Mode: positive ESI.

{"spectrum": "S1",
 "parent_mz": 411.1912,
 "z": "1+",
 "ms2": {"177.055": [999, "C10H9O3+ feruloyl acylium"], "147.044": [392, "C9H7O2+ coumaroyl acylium"], "235.144": [280, "C13H19N2O2+"], "265.154": [233, "C14H21N2O3+"], "145.028": [208, "C9H5O2+"], "178.058": 104, "235.060": [71, "C12H11O5+"], "89.107": [56, "C4H13N2+"], "218.118": [55, "C13H16NO2+"], "72.081": [49, "C4H10N+"]}}
Assignment: [M+H]+ of C23H26N2O5, probably COc1cc(C=CC(=O)NCCCCNC(=O)C=Cc2ccc(O)cc2)ccc1O. Likely class: Cinnamic acids and derivatives. Estimated probability 0.71. It comes off at 183 s.
Possible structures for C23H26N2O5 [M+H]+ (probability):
- COc1cc(C=CC(=O)NCCCCNC(=O)C=Cc2ccc(O)cc2)ccc1O (0.71)
- Coumaroyl feruloylputrescine, COc1cc(C=CC(=O)N(CCCCN)C(=O)C=Cc2ccc(O)cc2)ccc1O (0.04)
- not listed (0.25)

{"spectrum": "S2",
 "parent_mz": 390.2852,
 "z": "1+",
 "ms2": {"149.023": [999, "C8H5O3+"], "130.065": 533, "121.101": 220, "81.070": [197, "C6H9+"], "95.086": [188, "C7H11+"], "109.101": [156, "C8H13+"], "71.086": [154, "C5H11+"], "88.076": 146, "93.070": [138, "C7H9+"], "119.086": [124, "C9H11+"]}}
Assignment: Ion formula probably C20H40NO6+. Estimated probability 0.78. It comes off at 179 s.

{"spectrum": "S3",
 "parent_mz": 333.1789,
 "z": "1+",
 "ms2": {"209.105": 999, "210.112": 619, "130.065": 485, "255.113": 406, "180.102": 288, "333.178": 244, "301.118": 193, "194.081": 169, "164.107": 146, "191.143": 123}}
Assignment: Small ions: 130.065 C9H8N+. Commonly read as 130.065 (indole methylene), though other structures fit. Formula candidates: C18H25N2O4+ 0.09. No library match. It comes off at 177 s.

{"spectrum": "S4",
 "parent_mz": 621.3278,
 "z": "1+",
 "ms2": {"373.176": [999, "C20H25N2O5+"], "464.218": [301, "C26H30N3O5+"], "465.224": [250, "C28H33O6+"], "374.180": 231, "166.086": [170, "C9H12NO2+"], "339.134": [143, "C19H19N2O4+"], "589.302": [127, "C33H41N4O6+ (CH4O lost)"], "348.207": [125, "C22H26N3O+"], "297.123": [123, "C17H17N2O3+"], "124.076": [101, "C7H10NO+"]}}
Assignment: Ion formula probably C34H45N4O7+. Estimated probability 0.74. It comes off at 194 s.

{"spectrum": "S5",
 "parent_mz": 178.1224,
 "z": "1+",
 "ms2": {"178.123": [999, "C11H16NO+ precursor"], "147.044": 834, "119.049": [531, "C8H7O+ (C3H9N lost)"], "58.066": [199, "C3H8N+"], "91.054": [133, "C7H7+ (C4H9NO lost)"], "120.053": 48, "59.073": 17}}
Assignment: C11H16NO+; most likely C11H16NO as [M]+. No structure assigned. Estimated probability 0.73. It comes off at 198 s.
Possible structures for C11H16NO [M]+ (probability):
- (2-formylphenyl)methyl-trimethylazanium, C[N+](C)(C)Cc1ccccc1C=O (0.31)
- trimethyl(phenacyl)azanium, C[N+](C)(C)CC(=O)c1ccccc1 (0.18)
- (3-formylphenyl)methyl-trimethylazanium, C[N+](C)(C)Cc1cccc(C=O)c1 (0.11)
- not listed (0.40)

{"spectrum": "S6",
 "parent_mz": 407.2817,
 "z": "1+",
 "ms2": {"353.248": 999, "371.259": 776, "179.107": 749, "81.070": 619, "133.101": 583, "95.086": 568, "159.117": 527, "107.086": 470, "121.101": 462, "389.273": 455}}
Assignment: Mass differences fit H2O to 389.273, 2 H2O to 371.259. Small ions: 159.117 C12H15+, 133.101 C10H13+, 107.086 C8H11+, 95.086 C7H11+, 81.070 C6H9+. Formula candidates: C23H40N2O2P+ 0.11. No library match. It comes off at 198 s.

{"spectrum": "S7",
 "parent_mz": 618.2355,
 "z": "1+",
 "ms2": {"148.004": 999, "395.256": 278, "520.270": [216, "C26H43NNaO6S+ (H2O4S lost)"], "502.259": 187, "484.248": 170, "396.259": 74, "521.273": 74, "503.262": 59, "485.252": 54, "538.280": [52, "C26H45NNaO7S+ (SO3 lost)"]}}
Assignment: Tentatively 3-Sulfocholyltaurine, CC(CCC(=O)NCCS(=O)(=O)O)C1CCC2C3C(O)CC4CC(OS(=O)(=O)O)CCC4(C)C3CC(O)C12C or a related isomer (C26H45NO10S2, [M+Na]+). Estimated probability 0.52. It comes off at 183 s.
Possible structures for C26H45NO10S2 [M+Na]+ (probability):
- 3-Sulfocholyltaurine, CC(CCC(=O)NCCS(=O)(=O)O)C1CCC2C3C(O)CC4CC(OS(=O)(=O)O)CCC4(C)C3CC(O)C12C (0.14)
- CC(CCC(=O)NCCS(=O)(=O)O)C1CCC2C3C(OS(=O)(=O)O)CC4CC(O)CCC4(C)C3CC(O)C12C (0.09)
- CC(CCC(=O)NCCS(=O)(=O)O)C1CCC2C3C(OS(=O)(=O)O)C(O)C4CC(O)CCC4(C)C3CCC12C (0.07)
- not listed (0.70)

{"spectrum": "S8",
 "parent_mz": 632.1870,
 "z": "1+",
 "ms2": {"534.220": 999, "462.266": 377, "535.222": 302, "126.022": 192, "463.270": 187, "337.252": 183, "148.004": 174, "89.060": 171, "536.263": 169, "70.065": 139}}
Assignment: Small ions: 89.060 C4H9O2+, 70.065 C4H8N+. Commonly read as 89.060 (polyethylene glycol unit), though other structures fit. No confident formula. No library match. It comes off at 181 s.

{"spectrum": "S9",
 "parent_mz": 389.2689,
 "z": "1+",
 "ms2": {"104.071": 999, "353.248": [522, "C24H33O2+ (2 H2O lost)"], "371.258": [512, "C24H35O3+ (H2O lost)"], "95.086": [230, "C7H11+"], "123.080": [194, "C8H11O+"], "86.060": 177, "389.269": [177, "C24H37O4+ precursor"], "372.262": 162, "354.251": 156, "335.237": [145, "C24H31O+ (3 H2O lost)"]}}
Assignment: Ion formula probably C24H37O4+. Likely class: Steroids and steroid derivatives. Estimated probability 0.76. It comes off at 185 s.

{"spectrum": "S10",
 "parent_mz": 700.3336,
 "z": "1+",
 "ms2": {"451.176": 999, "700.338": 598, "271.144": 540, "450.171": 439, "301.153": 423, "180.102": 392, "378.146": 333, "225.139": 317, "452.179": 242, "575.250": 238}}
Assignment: No confident formula. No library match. It comes off at 190 s.

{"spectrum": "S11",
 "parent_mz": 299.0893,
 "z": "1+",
 "ms2": {"107.049": [999, "C7H7O+"], "253.086": [199, "C16H13O3+ (CH2O2 lost)"], "239.070": [150, "C15H11O3+ (C2H4O2 lost)"], "281.080": [118, "C17H13O4+ (H2O lost)"], "130.065": 80, "108.052": 65, "198.128": 54, "193.050": [53, "C10H9O4+"], "70.066": 50, "205.049": [43, "C11H9O4+ (C6H6O lost)"]}}
Assignment: C17H15O5+; most likely C17H14O5 as [M+H]+. No structure assigned. Estimated probability 0.87. It comes off at 179 s.
Possible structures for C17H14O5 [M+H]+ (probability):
- O=C1C=C(c2ccc(O)cc2O)C(Cc2ccc(O)cc2)O1 (0.50)
- Eutypoid D, O=C1OCC(Cc2ccc(O)cc2)=C1c1cc(O)cc(O)c1 (0.04)
- O=C(O)C=C1c2ccc(O)cc2OC1Cc1ccc(O)cc1 (0.04)
- not listed (0.42)

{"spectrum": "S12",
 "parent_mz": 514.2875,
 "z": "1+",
 "ms2": {"335.237": [999, "C24H31O+"], "126.022": [661, "C2H8NO3S+"], "478.261": [432, "C26H40NO5S+ (2 H2O lost)"], "460.252": [390, "C26H38NO4S+ (3 H2O lost)"], "317.226": [344, "C24H29+"], "227.143": [291, "C16H19O+"], "208.064": [281, "C7H14NO4S+"], "336.240": 280, "235.148": [240, "C18H19+"], "253.159": [231, "C18H21O+"]}}
Assignment: [M+H]+ of C26H43NO7S; best candidate, uncertain: 7-oxo-taurodeoxycholate, CC(CCC(=O)NCCS(=O)(=O)O)C1CCC2C3C(=O)CC4CC(O)CCC4(C)C3CC(O)C12C. Likely class: Steroids and steroid derivatives. Estimated probability 0.53. It comes off at 180 s.
Possible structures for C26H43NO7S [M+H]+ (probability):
- 7-oxo-taurodeoxycholate, CC(CCC(=O)NCCS(=O)(=O)O)C1CCC2C3C(=O)CC4CC(O)CCC4(C)C3CC(O)C12C (0.53)
- not listed (0.47)

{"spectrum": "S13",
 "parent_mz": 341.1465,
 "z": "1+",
 "ms2": {"341.148": [999, "C17H22N2NaO4+ precursor"], "217.071": [556, "C10H12NNaO3+•"], "176.071": [249, "C10H10NO2+"], "130.065": [227, "C9H8N+"], "131.070": 86, "107.049": [85, "C7H7O+"], "59.050": [77, "C3H7O+"], "111.080": [70, "C7H11O+"], "218.074": 68, "95.086": [56, "C7H11+"]}}
Assignment: Ion formula probably C17H22N2NaO4+. Another ion of the same compound would help confirm this. Estimated probability 0.79. It comes off at 179 s.

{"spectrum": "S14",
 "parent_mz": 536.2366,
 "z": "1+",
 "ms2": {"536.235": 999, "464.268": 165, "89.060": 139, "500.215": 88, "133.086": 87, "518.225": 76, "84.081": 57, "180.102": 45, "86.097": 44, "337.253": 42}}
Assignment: Mass differences fit H2O to 518.225, 2 H2O to 500.215. Small ions: 89.060 C4H9O2+, 86.097 C5H12N+, 84.081 C5H10N+. Commonly read as 89.060 (polyethylene glycol unit), 86.097 (leucine or isoleucine immonium), 84.081 (lysine or pipecolate immonium), though other structures fit. No confident formula. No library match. It comes off at 185 s.

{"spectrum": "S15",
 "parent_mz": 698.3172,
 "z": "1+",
 "ms2": {"450.169": 999, "451.171": 224, "698.320": [208, "C35H48N5O8S+ precursor"], "283.144": 179, "301.154": 178, "180.102": [151, "C10H14NO2+"], "325.156": 122, "303.168": 118, "284.151": 111, "408.158": 89}}
Assignment: C35H48N5O8S+; most likely C35H47N5O8S as [M+H]+. No structure assigned. Estimated probability 0.84. It comes off at 191 s.

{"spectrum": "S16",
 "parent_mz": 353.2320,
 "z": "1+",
 "ms2": {"229.122": 999, "123.117": [489, "C9H15+"], "227.107": 429, "177.055": [420, "C10H9O3+"], "335.222": [370, "C20H31O4+ (H2O lost)"], "81.070": [351, "C6H9+"], "109.101": [324, "C8H13+"], "121.101": 310, "107.086": [249, "C8H11+"], "95.086": [237, "C7H11+"]}}
Assignment: Ion formula C20H33O5+; adduct and structure open. Estimated probability 0.98. It comes off at 182 s.

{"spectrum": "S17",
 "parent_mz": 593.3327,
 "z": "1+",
 "ms2": {"344.172": [999, "C19H24N2O4+•"], "343.165": [428, "C19H23N2O4+"], "593.333": [207, "C33H45N4O6+ precursor"], "345.176": 192, "468.248": [111, "C26H34N3O5+"], "469.255": [75, "C28H37O6+"], "285.159": [52, "C17H21N2O2+"], "271.144": 26}}
Assignment: C33H45N4O6+; most likely C33H44N4O6 as [M+H]+. No structure assigned. Likely class: Tetrapyrroles and derivatives. Estimated probability 0.74. It comes off at 194 s.
Possible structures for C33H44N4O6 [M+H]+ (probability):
- CCC1=C(C)C(Cc2[nH]c(C=C3N=C(CC4NC(=O)C(C)C4CC)C(C)=C3CCC(=O)O)c(CCC(=O)O)c2C)NC1=O (in silico) (0.16)
- not listed (0.84)

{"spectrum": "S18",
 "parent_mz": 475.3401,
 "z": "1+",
 "ms2": {"311.221": [999, "C18H31O4+"], "293.211": 956, "84.081": [814, "C5H10N+"], "271.201": [700, "C14H27N2O3+"], "130.086": [685, "C6H12NO2+"], "189.124": [391, "C8H17N2O3+"], "147.113": [373, "C6H15N2O2+"], "343.223": [372, "C17H31N2O5+"], "128.071": [286, "C6H10NO2+"], "475.339": [274, "C24H47N2O7+ precursor"]}}
Assignment: Ion formula probably C24H47N2O7+. Estimated probability 0.59. It comes off at 180 s.

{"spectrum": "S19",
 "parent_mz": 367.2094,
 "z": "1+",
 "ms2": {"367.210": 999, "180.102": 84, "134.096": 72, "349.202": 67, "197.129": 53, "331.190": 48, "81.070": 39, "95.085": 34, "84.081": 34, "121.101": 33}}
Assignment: Mass differences fit 2 H2O to 331.190. Small ions: 134.096 C9H12N+, 95.085 C7H11+, 84.081 C5H10N+, 81.070 C6H9+. Commonly read as 84.081 (lysine or pipecolate immonium), though other structures fit. No confident formula. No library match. It comes off at 190 s.

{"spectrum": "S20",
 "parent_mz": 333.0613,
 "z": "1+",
 "ms2": {"333.062": [999, "C12H14N4NaO4S+ precursor"], "209.105": [218, "C9H13N4O2+"], "210.112": [133, "C9H14N4O2+•"], "180.102": [80, "C10H14NO2+"], "164.071": [79, "C9H10NO2+"], "283.107": 76, "297.116": 60, "116.071": [60, "C5H10NO2+"], "241.098": 46, "194.080": [44, "C10H12NO3+"]}}
Assignment: [M+Na]+ of C12H14N4O4S; best candidate, uncertain: Sulfadimethoxine, COc1cc(NS(=O)(=O)c2ccc(N)cc2)nc(OC)n1. Likely class: Benzene and substituted derivatives. Another ion of the same compound would help confirm this. Estimated probability 0.69. It comes off at 187 s.

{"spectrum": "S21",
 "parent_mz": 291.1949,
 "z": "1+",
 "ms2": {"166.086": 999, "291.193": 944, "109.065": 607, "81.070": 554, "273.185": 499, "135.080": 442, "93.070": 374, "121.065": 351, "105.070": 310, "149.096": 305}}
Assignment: Mass differences fit H2O to 273.185. Small ions: 105.070 C8H9+, 93.070 C7H9+, 81.070 C6H9+. No confident formula. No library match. It comes off at 178 s.

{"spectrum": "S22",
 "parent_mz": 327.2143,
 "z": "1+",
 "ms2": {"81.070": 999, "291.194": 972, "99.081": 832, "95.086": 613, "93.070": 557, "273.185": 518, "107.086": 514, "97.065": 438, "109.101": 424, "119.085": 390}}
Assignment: Mass differences fit 2 H2O to 291.194. Small ions: 119.085 C9H11+, 109.101 C8H13+, 107.086 C8H11+, 95.086 C7H11+, 93.070 C7H9+, 81.070 C6H9+. No confident formula. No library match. It comes off at 178 s.

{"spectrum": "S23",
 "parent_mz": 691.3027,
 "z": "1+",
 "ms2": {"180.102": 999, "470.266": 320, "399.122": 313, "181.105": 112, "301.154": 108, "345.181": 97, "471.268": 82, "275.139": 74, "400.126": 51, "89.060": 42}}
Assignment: Formula candidates: C29H47N4O15+ 0.08. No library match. It comes off at 198 s.

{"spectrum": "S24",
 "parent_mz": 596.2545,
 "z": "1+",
 "ms2": {"462.267": [999, "C22H40NO9+"], "126.022": [841, "C2H8NO3S+"], "337.252": [725, "C24H33O+"], "319.241": [350, "C24H31+"], "463.270": 330, "209.132": [303, "C16H17+"], "227.143": [267, "C16H19O+"], "208.064": [256, "C7H14NO4S+"], "338.255": 196, "199.148": [162, "C15H19+"]}}
Assignment: Tentatively 3-Sulfocholyltaurine, CC(CCC(=O)NCCS(=O)(=O)O)C1CCC2C3C(O)CC4CC(OS(=O)(=O)O)CCC4(C)C3CC(O)C12C or a related isomer (C26H45NO10S2, [M+H]+). Likely class: Steroids and steroid derivatives. Estimated probability 0.52. It comes off at 182 s.
Possible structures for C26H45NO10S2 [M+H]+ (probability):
- 3-Sulfocholyltaurine, CC(CCC(=O)NCCS(=O)(=O)O)C1CCC2C3C(O)CC4CC(OS(=O)(=O)O)CCC4(C)C3CC(O)C12C (0.40)
- CC(CCC(=O)NCCS(=O)(=O)O)C1CCC2C3C(OS(=O)(=O)O)CC4CC(O)CCC4(C)C3CC(O)C12C (0.13)
- CC(CCC(=O)NCCS(=O)(=O)O)C1CCC2C3C(OS(=O)(=O)O)C(O)C4CC(O)CCC4(C)C3CCC12C (0.06)
- not listed (0.41)

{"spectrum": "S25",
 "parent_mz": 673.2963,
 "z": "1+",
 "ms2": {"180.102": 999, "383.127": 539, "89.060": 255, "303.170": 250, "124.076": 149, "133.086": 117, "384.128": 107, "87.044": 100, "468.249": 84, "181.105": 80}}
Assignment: Small ions: 89.060 C4H9O2+, 87.044 C4H7O2+. Commonly read as 89.060 (polyethylene glycol unit), though other structures fit. No confident formula. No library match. It comes off at 199 s.

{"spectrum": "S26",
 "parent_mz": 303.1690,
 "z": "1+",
 "ms2": {"180.102": [999, "C10H14NO2+"], "124.076": [233, "C7H10NO+"], "181.105": 119, "138.091": 35, "303.169": [34, "C17H23N2O3+ precursor"]}}
Assignment: Ion formula probably C17H23N2O3+. Possibly formed in the source. Estimated probability 0.53. It comes off at 178 s.

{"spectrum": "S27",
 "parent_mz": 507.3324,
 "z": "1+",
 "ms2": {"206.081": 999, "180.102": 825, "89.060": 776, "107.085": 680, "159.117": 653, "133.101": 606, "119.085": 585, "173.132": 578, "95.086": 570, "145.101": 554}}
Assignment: Small ions: 173.132 C13H17+, 159.117 C12H15+, 145.101 C11H13+, 133.101 C10H13+, 119.085 C9H11+, 107.085 C8H11+, 95.086 C7H11+, 89.060 C4H9O2+. Commonly read as 89.060 (polyethylene glycol unit), though other structures fit. No confident formula. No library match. It comes off at 197 s.

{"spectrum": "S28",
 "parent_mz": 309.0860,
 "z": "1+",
 "ms2": {"309.086": [999, "C17H13N2O4+ precursor"], "263.081": [989, "C16H11N2O2+ (CH2O2 lost)"], "281.092": [464, "C16H13N2O3+ (CO lost)"], "264.085": 204, "282.095": 92, "206.084": 50, "291.156": 28, "235.086": 27}}
Assignment: [M+H]+ of C17H12N2O4, probably Flazin, O=C(O)c1cc2c([nH]c3ccccc32)c(-c2ccc(CO)o2)n1. Estimated probability 0.75. It comes off at 194 s.
Possible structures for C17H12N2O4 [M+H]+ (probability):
- Flazin, O=C(O)c1cc2c([nH]c3ccccc32)c(-c2ccc(CO)o2)n1 (0.75)
- not listed (0.25)

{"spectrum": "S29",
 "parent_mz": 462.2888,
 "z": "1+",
 "ms2": {"150.058": [999, "C5H12NO2S+"], "133.032": [418, "C5H9O2S+"], "104.053": [391, "C4H10NS+"], "56.050": [97, "C3H6N+"], "102.055": [62, "C4H8NO2+"], "125.096": [62, "C8H13O+"], "151.062": 53, "97.101": [46, "C7H13+"], "189.112": [42, "C9H17O4+"], "71.086": 30}}
Assignment: Ion formula probably C23H44NO6S+. Estimated probability 0.72. It comes off at 177 s.

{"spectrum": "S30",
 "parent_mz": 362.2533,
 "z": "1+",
 "ms2": {"291.195": [999, "C18H27O3+ (H9NO3 lost)"], "81.070": [556, "C6H9+"], "273.185": [495, "C18H25O2+ (H11NO4 lost)"], "97.065": [440, "C6H9O+"], "309.205": [423, "C18H29O4+ (2 H2O + NH3 lost)"], "121.101": 420, "109.101": [375, "C8H13+"], "107.086": [337, "C8H11+"], "137.096": [335, "C9H13O+"], "95.086": [320, "C7H11+"]}}
Assignment: Tentatively delta14-9-PhytoF, CCC(O)C=CC(O)C1CC(O)C(CCCCCCCC(=O)O)O1 or a related isomer (C18H32O6, [M+NH4]+). Estimated probability 0.51. It comes off at 180 s.
Possible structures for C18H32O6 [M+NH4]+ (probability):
- delta10-13-PhytoF, CCC1OC(C(O)C=CC(O)CCCCCCCC(=O)O)CC1O (0.06)
- delta14-10-PhytoF, CCC(O)C=CC1OC(C(O)CCCCCCCC(=O)O)CC1O (0.06)
- delta14-9-PhytoF, CCC(O)C=CC(O)C1CC(O)C(CCCCCCCC(=O)O)O1 (0.05)
- FA 18:2+4O, CCC(O)C1CC(O)C(C=CC(O)CCCCCCCC(=O)O)O1 (0.04)
- not listed (0.79)

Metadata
Source: Mus musculus
Instrument: Q Exactive
Study design: Untargeted metabolomics of mice exposed to sleep disruption.
Preparation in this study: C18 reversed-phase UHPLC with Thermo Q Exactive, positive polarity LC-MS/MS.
Treatment: sleep disruption (group not specified)
Strain: C57BL/6N
Method: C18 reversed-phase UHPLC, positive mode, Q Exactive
Data set: ONR MouseStudy
